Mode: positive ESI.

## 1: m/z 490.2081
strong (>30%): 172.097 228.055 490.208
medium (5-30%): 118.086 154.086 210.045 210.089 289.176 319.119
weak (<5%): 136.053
Small ions: 172.097 C8H14NO3+, 154.086 C8H12NO2+, 118.086 C5H12NO2+. Observed at 193 s.

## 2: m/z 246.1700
strong (>30%): 99.044 [C5H7O2+ (loss of C7H17NO2)] 151.076 [C9H11O2+ (loss of C3H13NO2)] 165.091 [C10H13O2+ (loss of C2H11NO2)] 183.102 [C10H15O3+ (loss of C2H9NO)] 193.086 211.097 229.107
medium (5-30%): 85.029 [C4H5O2+ (loss of C8H19NO2)] 95.049 [C6H7O+ (loss of C6H17NO3)] 95.086 [C7H11+ (loss of C5H13NO4)] 109.065 [C7H9O+ (loss of C5H15NO3)] 113.060 [C6H9O2+ (loss of C6H15NO2)] 119.086 [C9H11+ (loss of C3H13NO4)] 123.080 125.060 [C7H9O2+ (loss of C5H15NO2)] 147.081 [C10H11O+ (loss of C2H13NO3)] 153.055 153.091 [C9H13O2+ (loss of C3H11NO2)] 169.086 [C9H13O3+ (loss of C3H11NO)] 175.112 [C12H15O+ (loss of H9NO3)] 193.122 [C12H17O2+ (loss of 2 H2O + NH3)] 211.133 [C12H19O3+ (loss of H2O + NH3)]
C12H24NO4+; most likely C12H20O4 as [M+NH4]+. No structure assigned. Observed at 194 s.

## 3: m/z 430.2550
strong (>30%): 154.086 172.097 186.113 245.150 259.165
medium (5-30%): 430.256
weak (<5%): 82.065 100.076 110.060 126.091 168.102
Formula candidates: C20H36N3O7+ (score 0.84, explains 96%). The first would be C20H35N3O7 as [M+H]+. Assuming C20H36N3O7+: fragment formulas: 259.165 C12H23N2O4+, 245.150 C11H21N2O4+, 186.113 C9H16NO3+, 172.097 C8H14NO3+, 168.102 C9H14NO2+, 154.086 C8H12NO2+. Observed at 196 s.

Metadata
Source given for the study: environmental samples
Acquired on: Q Exactive
Study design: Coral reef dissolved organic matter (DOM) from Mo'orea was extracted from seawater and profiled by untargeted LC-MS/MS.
Method: Q Exactive LC-MS/MS, PPL extract
Material: seawater DOM (PPL extract)
Setting: coral reef, Mo'orea
Study: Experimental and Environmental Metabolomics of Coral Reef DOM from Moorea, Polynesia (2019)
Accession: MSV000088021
